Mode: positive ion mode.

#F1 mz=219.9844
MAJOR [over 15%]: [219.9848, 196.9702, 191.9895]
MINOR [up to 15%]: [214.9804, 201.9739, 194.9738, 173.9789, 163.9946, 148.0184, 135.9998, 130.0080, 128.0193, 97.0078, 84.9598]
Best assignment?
Precursor loses H2O to 201.9739, CO to 191.9895. tR 35 s.

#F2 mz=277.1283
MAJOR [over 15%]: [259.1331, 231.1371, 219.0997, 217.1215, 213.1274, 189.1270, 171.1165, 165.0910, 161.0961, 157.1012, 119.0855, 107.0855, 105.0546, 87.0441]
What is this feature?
Tentative composition C12H21O7+. Estimated probability 0.63. tR 375 s.
Ranked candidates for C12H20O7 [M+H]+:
3R-[3R-(3R-Hydroxybutyryloxy)-butyryloxy)buteric acid, CC(O)CC(=O)OC(C)CC(=O)OC(C)CC(=O)O (38%)
something else (62%)
Annotated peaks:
87.0441 C4H7O2+
105.0546 C4H9O3+
107.0855 C8H11+
119.0855 C9H11+
161.0961 C11H13O+
165.0910 C10H13O2+

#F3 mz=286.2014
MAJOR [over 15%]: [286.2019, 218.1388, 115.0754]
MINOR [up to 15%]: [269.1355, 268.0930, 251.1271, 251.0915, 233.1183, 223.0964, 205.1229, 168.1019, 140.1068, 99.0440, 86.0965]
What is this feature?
Tentative composition C15H28NO4+. Estimated probability 0.77. tR 279 s.
Annotated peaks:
86.0965 C5H12N+
99.0440 C5H7O2+
115.0754 C6H11O2+
140.1068 C8H14NO+
168.1019 C9H14NO2+
205.1229 C13H17O2+ loss of C2H11NO2
218.1388 C10H20NO4+ loss of C5H8
286.2019 C15H28NO4+ (precursor)

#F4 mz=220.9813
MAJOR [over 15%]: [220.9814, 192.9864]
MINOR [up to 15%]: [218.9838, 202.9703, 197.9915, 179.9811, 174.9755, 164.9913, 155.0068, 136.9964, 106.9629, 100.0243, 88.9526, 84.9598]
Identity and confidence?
Reads as inorganic or metal-containing ion. Estimated probability 0.80. tR 35 s.

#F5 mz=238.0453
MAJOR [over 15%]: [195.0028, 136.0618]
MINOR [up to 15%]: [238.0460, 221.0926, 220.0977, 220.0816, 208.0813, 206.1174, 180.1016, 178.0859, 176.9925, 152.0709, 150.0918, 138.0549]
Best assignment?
Tentatively glycerol-3-phosphoethanolamine, NCCOP(=O)(O)OCC(O)CO (C5H14NO6P, [M+Na]+). Estimated probability 0.57. tR 40 s.
Ranked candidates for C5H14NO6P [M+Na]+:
glycerol-3-phosphoethanolamine, NCCOP(=O)(O)OCC(O)CO (57%)
something else (43%)
Annotated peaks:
176.9925 C3H7NaO5P+ loss of C2H7NO
195.0028 C3H9NaO6P+ loss of C2H5N
238.0460 C5H14NNaO6P+ (precursor)

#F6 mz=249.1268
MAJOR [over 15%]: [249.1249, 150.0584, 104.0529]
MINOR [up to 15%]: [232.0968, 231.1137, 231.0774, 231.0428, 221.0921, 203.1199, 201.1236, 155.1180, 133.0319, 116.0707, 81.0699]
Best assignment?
Formula candidates: C10H21N2O3S+ (57% of fragment height). If right, neutral C10H20N2O3S, [M+H]+. Assuming C10H21N2O3S+: peaks explained: 201.1236 C9H17N2O3+, 155.1180 C8H15N2O+, 150.0584 C5H12NO2S+, 133.0319 C5H9O2S+, 116.0707 C5H10NO2+, 104.0529 C4H10NS+, 81.0699 C6H9+. Precursor loses CH4S to 201.1236. tR 121 s.

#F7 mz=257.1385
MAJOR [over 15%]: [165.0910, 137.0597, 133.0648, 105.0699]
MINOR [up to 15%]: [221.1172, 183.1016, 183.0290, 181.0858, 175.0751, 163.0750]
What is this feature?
Tentatively 2-[4-(3-Hydroxypropyl)-2-methoxyphenoxy]-1,3-propanediol, COc1cc(CCCO)ccc1OC(CO)CO (C13H20O5, [M+H]+). Estimated probability 0.64. tR 228 s.
Ranked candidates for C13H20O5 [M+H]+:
2-[4-(3-Hydroxypropyl)-2-methoxyphenoxy]-1,3-propanediol, COc1cc(CCCO)ccc1OC(CO)CO (64%)
something else (36%)
Annotated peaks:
105.0699 C8H9+
133.0648 C9H9O+
137.0597 C8H9O2+
163.0750 C10H11O2+ loss of C3H10O3
165.0910 C10H13O2+ loss of C3H8O3
175.0751 C11H11O2+ loss of C2H10O3
181.0858 C10H13O3+ loss of C3H8O2
183.1016 C10H15O3+ loss of C3H6O2
221.1172 C13H17O3+ loss of 2 H2O

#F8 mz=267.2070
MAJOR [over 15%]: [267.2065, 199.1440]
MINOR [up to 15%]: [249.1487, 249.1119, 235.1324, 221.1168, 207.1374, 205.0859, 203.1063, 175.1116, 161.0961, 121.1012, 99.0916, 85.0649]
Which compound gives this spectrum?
Tentative composition C15H27N2O2+. This spectrum alone may not be enough to confirm it. Estimated probability 0.56. tR 305 s.
Annotated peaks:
85.0649 C5H9O+
99.0916 C5H11N2+
175.1116 C12H15O+ loss of C3H12N2O
199.1440 C10H19N2O2+ loss of C5H8
207.1374 C13H19O2+ loss of C2H8N2
267.2065 C15H27N2O2+ (precursor)

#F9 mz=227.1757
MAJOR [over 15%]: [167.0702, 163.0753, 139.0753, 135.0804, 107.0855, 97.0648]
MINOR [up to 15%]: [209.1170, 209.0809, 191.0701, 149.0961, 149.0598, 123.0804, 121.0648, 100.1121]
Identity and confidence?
Tentative composition C12H23N2O2+. This spectrum alone may not be enough to confirm it. Some main peaks are unassigned, so the spectrum may be mixed. tR 283 s.

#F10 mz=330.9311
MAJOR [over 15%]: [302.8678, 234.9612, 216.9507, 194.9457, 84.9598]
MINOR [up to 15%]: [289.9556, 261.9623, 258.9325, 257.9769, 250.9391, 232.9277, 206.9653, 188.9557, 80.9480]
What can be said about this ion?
Reads as inorganic or metal-containing ion. Estimated probability 0.80. tR 36 s.

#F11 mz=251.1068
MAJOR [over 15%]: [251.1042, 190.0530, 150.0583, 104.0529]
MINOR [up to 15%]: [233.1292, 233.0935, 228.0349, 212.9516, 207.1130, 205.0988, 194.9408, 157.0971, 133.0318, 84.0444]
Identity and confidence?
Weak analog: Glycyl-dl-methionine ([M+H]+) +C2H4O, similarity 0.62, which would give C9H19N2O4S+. Formula candidates: C9H19N2O4S+ (61% of fragment height). Fragments with one fitting formula: 157.0971 C7H13N2O2+, 84.0444 C4H6NO+. tR 67 s.

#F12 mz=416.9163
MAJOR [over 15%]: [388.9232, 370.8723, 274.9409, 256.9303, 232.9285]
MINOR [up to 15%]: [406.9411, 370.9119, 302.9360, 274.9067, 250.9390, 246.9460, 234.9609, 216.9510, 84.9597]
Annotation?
Reads as inorganic or metal-containing ion. Estimated probability 0.80. tR 35 s.

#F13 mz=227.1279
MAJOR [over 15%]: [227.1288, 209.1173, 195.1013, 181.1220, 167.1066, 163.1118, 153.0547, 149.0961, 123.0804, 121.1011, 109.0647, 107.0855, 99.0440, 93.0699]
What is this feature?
Precursor loses H2O to 209.1173, CH4O to 195.1013, C2H4O2 to 167.1066, CH2O2 + H2O to 163.1118. Fragments with one fitting formula: 163.1118 C11H15O+, 153.0547 C8H9O3+, 149.0961 C10H13O+, 109.0647 C7H9O+, 107.0855 C8H11+, 99.0440 C5H7O2+, 93.0699 C7H9+. tR 333 s.

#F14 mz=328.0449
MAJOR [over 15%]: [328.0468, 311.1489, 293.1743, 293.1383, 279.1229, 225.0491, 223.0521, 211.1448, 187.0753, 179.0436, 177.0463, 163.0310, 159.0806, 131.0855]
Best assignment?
Not annotated. tR 393 s.

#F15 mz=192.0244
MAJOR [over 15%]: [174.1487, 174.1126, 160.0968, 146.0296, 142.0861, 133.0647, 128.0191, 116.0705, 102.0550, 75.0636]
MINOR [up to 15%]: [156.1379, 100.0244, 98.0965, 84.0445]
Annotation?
Unassigned. tR 39 s.

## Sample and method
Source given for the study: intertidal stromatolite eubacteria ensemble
Acquired on: Q Exactive
Study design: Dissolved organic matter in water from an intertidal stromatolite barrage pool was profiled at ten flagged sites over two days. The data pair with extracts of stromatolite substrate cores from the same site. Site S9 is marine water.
Sample metadata: setting: stromatolite barrage pool; site: S7; material: pool water (dissolved organic matter); method: C18 reverse phase, positive ESI, Q Exactive
Project: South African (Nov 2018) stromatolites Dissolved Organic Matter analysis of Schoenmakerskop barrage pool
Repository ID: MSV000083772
